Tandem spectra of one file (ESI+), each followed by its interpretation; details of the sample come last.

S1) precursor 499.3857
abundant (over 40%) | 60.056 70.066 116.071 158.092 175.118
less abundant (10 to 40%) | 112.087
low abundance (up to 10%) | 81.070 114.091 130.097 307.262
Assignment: Low-mass fragments fit 158.092 C6H12N3O2+, 130.097 C5H12N3O+, 116.071 C5H10NO2+, 112.087 C5H10N3+, 81.070 C6H9+, 70.066 C4H8N+. Commonly read as 70.066 (proline immonium), though other structures fit. tR 3.5 min.

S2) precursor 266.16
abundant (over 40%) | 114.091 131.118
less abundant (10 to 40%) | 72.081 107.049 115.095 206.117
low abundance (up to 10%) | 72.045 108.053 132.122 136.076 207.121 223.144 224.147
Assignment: Low-mass fragments fit 131.118 C6H15N2O+, 114.091 C6H12NO+, 72.081 C4H10N+. tR 1.4 min.

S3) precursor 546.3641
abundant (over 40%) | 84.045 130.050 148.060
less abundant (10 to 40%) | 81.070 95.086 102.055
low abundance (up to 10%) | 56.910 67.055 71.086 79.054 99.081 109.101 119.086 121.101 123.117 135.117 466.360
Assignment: Low-mass fragments fit 130.050 C5H8NO3+, 109.101 C8H13+, 102.055 C4H8NO2+, 99.081 C6H11O+, 95.086 C7H11+, 84.045 C4H6NO+, 81.070 C6H9+, 71.086 C5H11+, 67.055 C5H7+. Commonly read as 84.045 (glutamate or glutamine fragment), though other structures fit. tR 4.1 min.

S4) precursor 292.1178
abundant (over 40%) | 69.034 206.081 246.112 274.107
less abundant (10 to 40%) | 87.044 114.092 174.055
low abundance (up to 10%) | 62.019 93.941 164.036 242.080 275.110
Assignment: Low-mass fragments fit 114.092 C6H12NO+, 87.044 C4H7O2+, 69.034 C4H5O+. tR 2.2 min.

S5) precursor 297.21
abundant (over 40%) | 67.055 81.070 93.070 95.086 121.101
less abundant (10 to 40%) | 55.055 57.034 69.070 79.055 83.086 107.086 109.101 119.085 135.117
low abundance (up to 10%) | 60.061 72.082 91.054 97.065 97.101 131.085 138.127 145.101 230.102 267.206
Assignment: Low-mass fragments fit 119.085 C9H11+, 109.101 C8H13+, 107.086 C8H11+, 97.101 C7H13+, 97.065 C6H9O+, 95.086 C7H11+, 93.070 C7H9+, 91.054 C7H7+, 83.086 C6H11+, 81.070 C6H9+, 79.055 C6H7+, 69.070 C5H9+, 67.055 C5H7+, 57.034 C3H5O+, 55.055 C4H7+. tR 4.0 min.

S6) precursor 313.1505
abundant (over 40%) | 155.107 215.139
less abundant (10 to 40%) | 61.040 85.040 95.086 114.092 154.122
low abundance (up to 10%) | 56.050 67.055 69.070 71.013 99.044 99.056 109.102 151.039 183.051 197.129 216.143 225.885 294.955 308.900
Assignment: Low-mass fragments fit 155.107 C9H15O2+, 114.092 C6H12NO+, 109.102 C8H13+, 95.086 C7H11+, 85.040 C3H5N2O+. tR 1.9 min.

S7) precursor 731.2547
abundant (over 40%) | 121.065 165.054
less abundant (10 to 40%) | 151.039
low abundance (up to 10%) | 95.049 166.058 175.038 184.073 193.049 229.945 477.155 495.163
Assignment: Low-mass fragments fit 151.039 C8H7O3+, 121.065 C8H9O+. tR 3.2 min.

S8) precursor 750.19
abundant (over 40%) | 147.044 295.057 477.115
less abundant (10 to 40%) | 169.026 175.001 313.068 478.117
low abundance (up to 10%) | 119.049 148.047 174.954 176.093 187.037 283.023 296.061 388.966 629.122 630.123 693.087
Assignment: Tentative composition C39H34NaO14+. The selected precursor is its M+1 isotope peak. Estimated probability 0.67. tR 4.0 min.

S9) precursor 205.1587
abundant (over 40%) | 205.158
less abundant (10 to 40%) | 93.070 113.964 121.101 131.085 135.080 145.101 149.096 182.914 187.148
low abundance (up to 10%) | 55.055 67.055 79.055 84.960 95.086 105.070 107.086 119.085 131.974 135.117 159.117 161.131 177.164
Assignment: Low-mass fragments fit 159.117 C12H15+, 135.080 C9H11O+, 131.085 C10H11+, 119.085 C9H11+, 107.086 C8H11+, 105.070 C8H9+, 95.086 C7H11+, 93.070 C7H9+, 79.055 C6H7+, 55.055 C4H7+. tR 3.6 min.

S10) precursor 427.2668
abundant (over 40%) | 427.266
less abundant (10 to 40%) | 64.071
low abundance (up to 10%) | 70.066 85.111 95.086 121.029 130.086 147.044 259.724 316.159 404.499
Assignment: Low-mass fragments fit 95.086 C7H11+, 70.066 C4H8N+. tR 4.1 min.

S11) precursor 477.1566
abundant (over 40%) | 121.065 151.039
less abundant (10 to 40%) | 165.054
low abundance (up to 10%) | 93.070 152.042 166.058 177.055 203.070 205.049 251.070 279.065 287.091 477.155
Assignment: Low-mass fragments fit 151.039 C8H7O3+, 121.065 C8H9O+. tR 3.3 min.

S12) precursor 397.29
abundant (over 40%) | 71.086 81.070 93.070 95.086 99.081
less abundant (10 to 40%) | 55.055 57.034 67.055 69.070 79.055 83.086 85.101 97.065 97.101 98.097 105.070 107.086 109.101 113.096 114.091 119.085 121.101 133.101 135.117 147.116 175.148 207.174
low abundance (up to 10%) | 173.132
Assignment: Low-mass fragments fit 173.132 C13H17+, 119.085 C9H11+, 114.091 C6H12NO+, 113.096 C7H13O+, 109.101 C8H13+, 107.086 C8H11+, 105.070 C8H9+, 99.081 C6H11O+, 98.097 C6H12N+, 97.101 C7H13+, 97.065 C6H9O+, 95.086 C7H11+, 93.070 C7H9+, 85.101 C6H13+, 83.086 C6H11+, 81.070 C6H9+, 79.055 C6H7+, 71.086 C5H11+, 69.070 C5H9+, 67.055 C5H7+, 57.034 C3H5O+, 55.055 C4H7+. tR 4.2 min.

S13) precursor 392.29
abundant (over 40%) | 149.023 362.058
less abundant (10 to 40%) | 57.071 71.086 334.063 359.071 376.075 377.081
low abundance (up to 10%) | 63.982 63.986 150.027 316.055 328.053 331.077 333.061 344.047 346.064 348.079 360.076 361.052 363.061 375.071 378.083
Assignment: Low-mass fragments fit 149.023 C8H5O3+, 71.086 C5H11+, 57.071 C4H9+. Commonly read as 149.023 (phthalate), though other structures fit. tR 3.8 min.

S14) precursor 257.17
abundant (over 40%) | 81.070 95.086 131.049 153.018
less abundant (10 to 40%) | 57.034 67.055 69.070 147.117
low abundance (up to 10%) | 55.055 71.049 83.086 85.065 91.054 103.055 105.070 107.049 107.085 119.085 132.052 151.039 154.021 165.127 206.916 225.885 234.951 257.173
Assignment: Low-mass fragments fit 95.086 C7H11+, 85.065 C5H9O+, 81.070 C6H9+, 69.070 C5H9+, 67.055 C5H7+, 57.034 C3H5O+. tR 4.2 min.

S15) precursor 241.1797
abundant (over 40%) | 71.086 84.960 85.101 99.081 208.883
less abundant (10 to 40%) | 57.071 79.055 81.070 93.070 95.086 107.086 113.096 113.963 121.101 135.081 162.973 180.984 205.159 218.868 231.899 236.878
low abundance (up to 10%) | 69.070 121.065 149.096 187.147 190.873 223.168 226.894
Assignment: Low-mass fragments fit 113.096 C7H13O+, 107.086 C8H11+, 99.081 C6H11O+, 95.086 C7H11+, 93.070 C7H9+, 85.101 C6H13+, 81.070 C6H9+, 79.055 C6H7+, 71.086 C5H11+, 69.070 C5H9+. tR 3.5 min.

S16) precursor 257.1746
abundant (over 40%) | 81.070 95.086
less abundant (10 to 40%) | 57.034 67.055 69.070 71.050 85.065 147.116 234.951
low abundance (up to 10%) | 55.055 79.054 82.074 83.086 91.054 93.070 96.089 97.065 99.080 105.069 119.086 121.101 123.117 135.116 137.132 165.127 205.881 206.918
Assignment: Low-mass fragments fit 165.127 C11H17O+, 95.086 C7H11+, 85.065 C5H9O+, 83.086 C6H11+, 81.070 C6H9+, 71.050 C4H7O+, 69.070 C5H9+, 67.055 C5H7+, 57.034 C3H5O+. tR 4.2 min.

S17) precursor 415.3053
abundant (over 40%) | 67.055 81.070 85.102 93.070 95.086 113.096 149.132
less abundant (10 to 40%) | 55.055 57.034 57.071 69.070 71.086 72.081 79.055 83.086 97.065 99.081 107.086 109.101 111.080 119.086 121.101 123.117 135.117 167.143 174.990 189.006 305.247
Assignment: Low-mass fragments fit 167.143 C11H19O+, 119.086 C9H11+, 113.096 C7H13O+, 111.080 C7H11O+, 109.101 C8H13+, 107.086 C8H11+, 99.081 C6H11O+, 97.065 C6H9O+, 95.086 C7H11+, 93.070 C7H9+, 85.102 C6H13+, 83.086 C6H11+, 81.070 C6H9+, 79.055 C6H7+, 72.081 C4H10N+, 71.086 C5H11+, 69.070 C5H9+, 67.055 C5H7+, 57.071 C4H9+, 57.034 C3H5O+, 55.055 C4H7+. tR 4.3 min.

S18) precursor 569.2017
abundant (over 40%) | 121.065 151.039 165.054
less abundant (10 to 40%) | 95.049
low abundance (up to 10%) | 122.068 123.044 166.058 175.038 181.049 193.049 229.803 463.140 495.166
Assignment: Low-mass fragments fit 123.044 C7H7O2+, 121.065 C8H9O+, 95.049 C6H7O+. tR 3.2 min.

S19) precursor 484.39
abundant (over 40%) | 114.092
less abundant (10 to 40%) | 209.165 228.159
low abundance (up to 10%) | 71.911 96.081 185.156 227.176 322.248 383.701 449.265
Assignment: Low-mass fragments fit 114.092 C6H12NO+. tR 2.1 min.

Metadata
Organism: Euphorbiaceae
Acquired on: Q-Exactive Plus
Preparation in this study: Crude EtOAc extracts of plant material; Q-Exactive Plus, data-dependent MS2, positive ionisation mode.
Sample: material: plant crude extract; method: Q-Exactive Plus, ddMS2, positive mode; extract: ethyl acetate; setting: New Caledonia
Study: New Caledonian Euphorbiaceae part1
